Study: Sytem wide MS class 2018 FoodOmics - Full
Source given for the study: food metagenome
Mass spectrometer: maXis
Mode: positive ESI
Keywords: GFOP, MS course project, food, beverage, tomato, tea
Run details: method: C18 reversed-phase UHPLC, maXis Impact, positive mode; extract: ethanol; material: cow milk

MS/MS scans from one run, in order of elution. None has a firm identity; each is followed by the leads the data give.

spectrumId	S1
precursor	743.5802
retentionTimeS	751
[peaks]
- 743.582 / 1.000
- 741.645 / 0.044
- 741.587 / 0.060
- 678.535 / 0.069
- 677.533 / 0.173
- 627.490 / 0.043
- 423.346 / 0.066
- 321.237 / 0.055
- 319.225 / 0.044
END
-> Ranked ion formulas (unconfirmed): C41H79N2O9+ (78% of fragment height). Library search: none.

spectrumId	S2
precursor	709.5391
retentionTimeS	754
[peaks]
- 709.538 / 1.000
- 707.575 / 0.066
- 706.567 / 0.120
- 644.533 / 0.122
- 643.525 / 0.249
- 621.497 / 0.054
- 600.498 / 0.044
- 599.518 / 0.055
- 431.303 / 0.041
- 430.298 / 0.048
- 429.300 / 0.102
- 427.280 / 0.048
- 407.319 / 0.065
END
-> Ion formula probably C43H74NaO6+.

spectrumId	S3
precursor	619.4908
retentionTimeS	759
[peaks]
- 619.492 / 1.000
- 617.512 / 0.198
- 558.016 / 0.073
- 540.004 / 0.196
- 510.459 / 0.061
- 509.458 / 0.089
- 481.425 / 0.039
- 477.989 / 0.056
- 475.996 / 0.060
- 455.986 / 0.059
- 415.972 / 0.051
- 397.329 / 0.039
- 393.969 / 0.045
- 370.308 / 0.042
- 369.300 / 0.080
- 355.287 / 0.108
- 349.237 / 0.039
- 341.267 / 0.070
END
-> Ion formula C36H68NaO6+; adduct and structure open.

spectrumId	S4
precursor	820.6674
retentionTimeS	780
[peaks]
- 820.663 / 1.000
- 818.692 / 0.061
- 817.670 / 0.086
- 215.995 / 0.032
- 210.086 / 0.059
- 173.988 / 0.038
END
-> Ion formula probably C49H90NO8+. A better scan would help confirm this.

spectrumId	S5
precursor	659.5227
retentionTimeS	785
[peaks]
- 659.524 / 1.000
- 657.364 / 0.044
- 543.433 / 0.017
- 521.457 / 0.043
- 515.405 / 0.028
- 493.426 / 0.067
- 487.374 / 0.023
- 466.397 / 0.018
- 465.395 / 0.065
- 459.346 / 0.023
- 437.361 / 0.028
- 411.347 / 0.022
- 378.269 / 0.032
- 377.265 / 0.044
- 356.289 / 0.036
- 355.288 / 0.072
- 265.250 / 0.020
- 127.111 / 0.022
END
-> Ion formula C39H72NaO6+; adduct and structure open. Likely class: Glycerolipids. Estimated probability 0.98.
Peaks: 127.111 C8H15O+; 265.250 C16H34NaO+; 377.265 C21H38NaO4+; 411.347 C25H47O4+; 459.346 C27H48NaO4+; 465.395 C29H53O4+; 487.374 C29H52NaO4+; 493.426 C31H57O4+; 515.405 C31H56NaO4+; 521.457 C33H61O4+; 659.524 C39H72NaO6+ precursor

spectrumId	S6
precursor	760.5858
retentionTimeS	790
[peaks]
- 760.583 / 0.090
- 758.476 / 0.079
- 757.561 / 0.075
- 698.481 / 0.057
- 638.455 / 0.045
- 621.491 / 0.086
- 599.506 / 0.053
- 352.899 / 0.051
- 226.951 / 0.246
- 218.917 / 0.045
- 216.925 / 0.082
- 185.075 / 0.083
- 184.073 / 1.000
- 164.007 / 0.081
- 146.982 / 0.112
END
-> Likely the lipid PC 34:1 (C42H82NO8P, [M+H]+). Estimated probability 0.76.
Peaks: 184.073 C5H15NO4P+; 760.583 C42H83NO8P+ precursor

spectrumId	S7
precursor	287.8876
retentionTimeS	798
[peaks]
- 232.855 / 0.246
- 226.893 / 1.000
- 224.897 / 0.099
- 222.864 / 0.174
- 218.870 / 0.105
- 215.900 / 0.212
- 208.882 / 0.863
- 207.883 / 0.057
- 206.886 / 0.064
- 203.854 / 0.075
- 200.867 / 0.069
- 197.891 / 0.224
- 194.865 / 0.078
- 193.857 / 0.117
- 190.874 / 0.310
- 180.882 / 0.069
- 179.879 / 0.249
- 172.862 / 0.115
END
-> Likely inorganic or metal-containing ion. Estimated probability 0.80.
